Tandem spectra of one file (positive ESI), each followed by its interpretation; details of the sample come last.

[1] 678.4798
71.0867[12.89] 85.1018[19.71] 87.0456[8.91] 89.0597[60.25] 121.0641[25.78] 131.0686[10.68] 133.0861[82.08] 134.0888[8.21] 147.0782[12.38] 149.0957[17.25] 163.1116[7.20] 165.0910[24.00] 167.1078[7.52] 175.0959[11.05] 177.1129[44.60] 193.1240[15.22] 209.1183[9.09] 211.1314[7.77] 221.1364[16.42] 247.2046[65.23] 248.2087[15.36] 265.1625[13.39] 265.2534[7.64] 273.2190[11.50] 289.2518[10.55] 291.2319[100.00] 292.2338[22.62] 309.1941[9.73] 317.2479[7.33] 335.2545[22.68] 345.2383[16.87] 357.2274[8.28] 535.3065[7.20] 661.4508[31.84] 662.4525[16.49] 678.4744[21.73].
Tentatively CCCCCCCCCc1ccc(OCCOCCOCCOCCOCCOCCOCCOCCOCCOCCO)cc1 or a related isomer (C35H64O11, [M+NH4]+). Estimated probability 0.51. Elutes at 421 s.
Peak formulas, by exact mass: m/z 85.1018 C6H13+; m/z 89.0597 C4H9O2+; m/z 121.0641 C8H9O+; m/z 133.0861 C6H13O3+; m/z 149.0957 C10H13O+; m/z 163.1116 C11H15O+; m/z 165.0910 C10H13O2+; m/z 167.1078 C10H15O2+; m/z 175.0959 C8H15O4+; m/z 177.1129 C8H17O4+; m/z 209.1183 C12H17O3+; m/z 265.2534 C18H33O+; m/z 289.2518 C20H33O+; m/z 291.2319 C19H31O2+; m/z 317.2479 C21H33O2+; m/z 357.2274 C19H33O6+; m/z 661.4508 C35H65O11+ loss of NH3; m/z 678.4744 precursor
Chance of each structure for C35H64O11 [M+NH4]+: CCCCCCCCCc1ccc(OCCOCCOCCOCCOCCOCCOCCOCCOCCOCCO)cc1 27%; CCCCCCC(C)(C)c1ccc(OCCOCCOCCOCCOCCOCCOCCOCCOCCOCCO)cc1 16%; CC(C)CC(C)CC(C)c1ccc(OCCOCCOCCOCCOCCOCCOCCOCCOCCOCCO)cc1 4%; other 53%

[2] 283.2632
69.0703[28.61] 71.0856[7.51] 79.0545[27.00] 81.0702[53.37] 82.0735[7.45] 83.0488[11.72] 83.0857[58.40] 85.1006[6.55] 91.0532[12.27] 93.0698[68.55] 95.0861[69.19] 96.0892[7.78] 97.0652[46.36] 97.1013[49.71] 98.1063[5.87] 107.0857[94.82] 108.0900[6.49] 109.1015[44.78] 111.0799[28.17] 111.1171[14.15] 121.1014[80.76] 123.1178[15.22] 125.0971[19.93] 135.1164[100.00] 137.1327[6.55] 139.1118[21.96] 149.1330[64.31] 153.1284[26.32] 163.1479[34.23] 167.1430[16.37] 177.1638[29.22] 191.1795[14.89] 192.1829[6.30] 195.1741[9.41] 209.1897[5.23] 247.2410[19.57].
Likely formula C18H34O2 ([M+H]+, ion C18H35O2+). Class: Fatty Acyls. Estimated probability 0.86. Elutes at 421 s.
Peak formulas, by exact mass: m/z 69.0703 C5H9+; m/z 71.0856 C5H11+; m/z 79.0545 C6H7+; m/z 81.0702 C6H9+; m/z 83.0488 C5H7O+; m/z 83.0857 C6H11+; m/z 85.1006 C6H13+ loss of C12H22O2; m/z 93.0698 C7H9+ loss of C11H26O2; m/z 95.0861 C7H11+ loss of C11H24O2; m/z 97.0652 C6H9O+ loss of C12H26O; m/z 97.1013 C7H13+ loss of C11H22O2; m/z 107.0857 C8H11+ loss of C10H24O2; m/z 109.1015 C8H13+ loss of C10H22O2; m/z 111.0799 C7H11O+ loss of C11H24O; m/z 111.1171 C8H15+ loss of C10H20O2; m/z 121.1014 C9H13+ loss of C9H22O2; m/z 123.1178 C9H15+ loss of C9H20O2; m/z 125.0971 C8H13O+ loss of C10H22O; m/z 135.1164 C10H15+ loss of C8H20O2; m/z 137.1327 C10H17+ loss of C8H18O2; m/z 139.1118 C9H15O+ loss of C9H20O; m/z 149.1330 C11H17+ loss of C7H18O2; m/z 153.1284 C10H17O+ loss of C8H18O; m/z 167.1430 C11H19O+ loss of C7H16O; m/z 195.1741 C13H23O+ loss of C5H12O; m/z 209.1897 C14H25O+ loss of C4H10O

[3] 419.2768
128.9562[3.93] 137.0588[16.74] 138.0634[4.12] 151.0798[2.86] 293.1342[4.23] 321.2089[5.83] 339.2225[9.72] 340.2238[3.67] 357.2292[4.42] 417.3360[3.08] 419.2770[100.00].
Composition C23H40NaO5+; not identified further. This ion alone may not settle the call. Elutes at 427 s.

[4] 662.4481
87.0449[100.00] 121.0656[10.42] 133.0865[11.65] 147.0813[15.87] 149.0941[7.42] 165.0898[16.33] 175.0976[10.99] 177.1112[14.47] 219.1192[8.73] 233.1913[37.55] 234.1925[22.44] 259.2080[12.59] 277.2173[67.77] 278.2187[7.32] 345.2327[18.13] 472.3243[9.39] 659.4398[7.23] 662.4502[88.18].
Likely formula C34H60O11 ([M+NH4]+, ion C34H64NO11+). This scan alone may not settle the call. Estimated probability 0.91. Elutes at 428 s.
Peak formulas, by exact mass: m/z 87.0449 C4H7O2+; m/z 121.0656 C8H9O+; m/z 133.0865 C6H13O3+; m/z 147.0813 C10H11O+; m/z 175.0976 C8H15O4+; m/z 277.2173 C18H29O2+; m/z 662.4502 precursor
Chance of each structure for C34H60O11 [M+NH4]+: CCCCCCCCc1ccc(OCCOCCOCCOCCOCCOCCOCCOCCOCCOC(C)=O)cc1 44%; CC(=O)OCCOCCOCCOCCOCCOCCOCCOCCOCCOc1ccc(C(C)(C)CC(C)(C)C)cc1 (in silico) 5%; other 51%

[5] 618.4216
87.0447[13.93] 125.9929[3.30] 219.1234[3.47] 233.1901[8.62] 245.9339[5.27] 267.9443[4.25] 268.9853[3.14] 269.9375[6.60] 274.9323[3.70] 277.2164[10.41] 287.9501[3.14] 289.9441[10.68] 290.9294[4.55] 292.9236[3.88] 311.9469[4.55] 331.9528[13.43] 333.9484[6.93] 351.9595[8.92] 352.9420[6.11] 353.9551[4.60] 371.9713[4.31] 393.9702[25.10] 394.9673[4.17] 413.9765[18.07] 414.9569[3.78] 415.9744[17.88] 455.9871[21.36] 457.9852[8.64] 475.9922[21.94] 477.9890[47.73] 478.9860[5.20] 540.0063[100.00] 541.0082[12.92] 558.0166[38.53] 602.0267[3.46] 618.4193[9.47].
Composition C32H60NO10+; not identified further. Much of the strong signal is not assigned to this ion. Elutes at 429 s.

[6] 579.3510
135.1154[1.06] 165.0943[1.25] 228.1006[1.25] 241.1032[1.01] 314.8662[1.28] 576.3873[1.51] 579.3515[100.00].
Composition C30H52NaO9+; not identified further. This ion alone may not settle the call. Elutes at 431 s.

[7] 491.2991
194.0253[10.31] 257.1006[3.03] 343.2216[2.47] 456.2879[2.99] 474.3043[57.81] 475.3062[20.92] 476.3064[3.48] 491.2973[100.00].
Tentative composition C26H44NaO7+. This scan alone may not settle the call. Elutes at 436 s.

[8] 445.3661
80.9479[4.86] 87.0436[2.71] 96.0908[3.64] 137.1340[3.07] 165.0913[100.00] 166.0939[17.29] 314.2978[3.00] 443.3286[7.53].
Likely formula C29H48O3 ([M+H]+, ion C29H49O3+). Class: Prenol lipids. Estimated probability 0.83. Elutes at 436 s.
Peak formulas, by exact mass: m/z 165.0913 C10H13O2+
Chance of each structure for C29H48O3 [M+H]+: Cc1c(C)c2c(c(C)c1O)CCC(C)(CCCC(C)CCCC(C)CCCC(C)C=O)O2 (in silico) 8%; Cc1c(C)c2c(c(C)c1O)CC(=O)C(C)(CCCC(C)CCCC(C)CCCC(C)C)O2 4%; Cc1c(C)c2c(c(C)c1O)CCC(C)(CCCC(C)CCCC(C)CCCC1(C)CO1)O2 (in silico) 4%; other 84%

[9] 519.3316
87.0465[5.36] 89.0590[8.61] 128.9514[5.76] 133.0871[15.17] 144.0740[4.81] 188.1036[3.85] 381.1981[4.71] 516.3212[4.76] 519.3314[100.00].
Tentative composition C30H47O7+. This spectrum alone may not be enough to confirm it. Elutes at 439 s.

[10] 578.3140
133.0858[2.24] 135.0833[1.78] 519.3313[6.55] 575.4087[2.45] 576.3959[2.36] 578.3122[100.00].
Tentative composition C29H49NNaO7S+. This ion alone may not settle the call. Estimated probability 0.56. Elutes at 443 s.
Peak formulas, by exact mass: m/z 135.0833 C6H15OS+; m/z 519.3313 C28H48NaO7+ loss of CHNS; m/z 578.3122 precursor

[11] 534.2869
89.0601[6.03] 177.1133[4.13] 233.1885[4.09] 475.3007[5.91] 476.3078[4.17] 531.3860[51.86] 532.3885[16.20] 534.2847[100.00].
Tentative composition C27H45NNaO6S+. This scan alone may not settle the call. Elutes at 446 s.

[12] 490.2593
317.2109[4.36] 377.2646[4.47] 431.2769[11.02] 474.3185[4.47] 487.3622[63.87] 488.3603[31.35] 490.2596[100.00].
Tentative composition C25H41NNaO5S+. This ion alone may not settle the call. Elutes at 448 s.

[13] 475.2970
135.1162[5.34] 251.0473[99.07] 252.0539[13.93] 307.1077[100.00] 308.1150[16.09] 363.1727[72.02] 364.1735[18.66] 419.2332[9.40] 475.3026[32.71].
Likely formula C28H43O4P ([M+H]+, ion C28H44O4P+). Class: Organic phosphoric acids and derivatives. Estimated probability 0.90. Elutes at 470 s.
Peak formulas, by exact mass: m/z 135.1162 C10H15+; m/z 251.0473 C12H12O4P+; m/z 252.0539 C12H13O4P+•; m/z 363.1727 C20H28O4P+ loss of C8H16; m/z 475.3026 precursor
Chance of each structure for C28H43O4P [M+H]+: bis(2,4-ditert-butylphenyl) hydrogen phosphate, CC(C)(C)c1ccc(OP(=O)(O)Oc2ccc(C(C)(C)C)cc2C(C)(C)C)c(C(C)(C)C)c1 30%; bis(2,6-ditert-butylphenyl) hydrogen phosphate, CC(C)(C)c1cccc(C(C)(C)C)c1OP(=O)(O)Oc1c(C(C)(C)C)cccc1C(C)(C)C 7%; CC(C)(C)CC(C)(C)c1ccc(OP(=O)(O)Oc2ccc(C(C)(C)CC(C)(C)C)cc2)cc1 4%; bis(3,5-ditert-butylphenyl) hydrogen phosphate, CC(C)(C)c1cc(OP(=O)(O)Oc2cc(C(C)(C)C)cc(C(C)(C)C)c2)cc(C(C)(C)C)c1 3%; other 56%

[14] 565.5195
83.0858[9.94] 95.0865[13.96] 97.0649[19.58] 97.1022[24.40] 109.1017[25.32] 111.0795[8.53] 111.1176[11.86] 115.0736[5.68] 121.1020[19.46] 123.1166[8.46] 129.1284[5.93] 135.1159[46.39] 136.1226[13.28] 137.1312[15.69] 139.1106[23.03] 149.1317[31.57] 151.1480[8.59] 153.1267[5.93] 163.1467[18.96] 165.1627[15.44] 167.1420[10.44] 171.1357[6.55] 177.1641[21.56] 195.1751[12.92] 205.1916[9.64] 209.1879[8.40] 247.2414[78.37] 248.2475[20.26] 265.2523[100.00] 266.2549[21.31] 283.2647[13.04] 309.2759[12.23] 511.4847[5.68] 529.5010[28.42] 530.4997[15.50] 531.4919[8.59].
Composition C36H69O4+; not identified further. Class: Fatty Acyls. This scan alone may not settle the call. Estimated probability 0.98. Elutes at 501 s.
Peak formulas, by exact mass: m/z 83.0858 C6H11+; m/z 95.0865 C7H11+; m/z 97.0649 C6H9O+; m/z 97.1022 C7H13+; m/z 109.1017 C8H13+; m/z 111.1176 C8H15+; m/z 121.1020 C9H13+; m/z 123.1166 C9H15+; m/z 129.1284 C8H17O+; m/z 149.1317 C11H17+; m/z 151.1480 C11H19+; m/z 153.1267 C10H17O+; m/z 177.1641 C13H21+; m/z 195.1751 C13H23O+; m/z 247.2414 C18H31+; m/z 265.2523 C18H33O+

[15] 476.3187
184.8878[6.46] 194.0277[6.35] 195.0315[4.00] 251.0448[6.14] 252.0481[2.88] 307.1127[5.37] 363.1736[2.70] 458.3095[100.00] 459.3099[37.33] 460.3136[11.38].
Tentative composition C28H46NO3S+. Estimated probability 0.53. Elutes at 518 s.
Peak formulas, by exact mass: m/z 194.0277 C9H8NO2S+; m/z 458.3095 C28H44NO2S+ loss of H2O

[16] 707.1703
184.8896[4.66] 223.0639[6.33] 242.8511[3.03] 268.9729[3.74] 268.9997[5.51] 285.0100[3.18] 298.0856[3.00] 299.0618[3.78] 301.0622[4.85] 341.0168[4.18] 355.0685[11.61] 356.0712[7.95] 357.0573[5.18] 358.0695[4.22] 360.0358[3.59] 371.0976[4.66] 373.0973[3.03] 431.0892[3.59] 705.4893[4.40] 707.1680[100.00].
Likely siloxane background ion. This scan alone may not settle the call. Estimated probability 0.93. Elutes at 559 s.

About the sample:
Species: Homo sapiens
Instrument: maXis
Preparation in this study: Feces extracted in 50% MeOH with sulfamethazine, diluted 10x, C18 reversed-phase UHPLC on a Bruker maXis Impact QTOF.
Sample: material: feces; treatment: with buffer; method: C18 RP-UHPLC, Bruker maXis Impact; clinical group: HIV infection with opioid and methamphetamine addiction; extract: 50% methanol
Dataset: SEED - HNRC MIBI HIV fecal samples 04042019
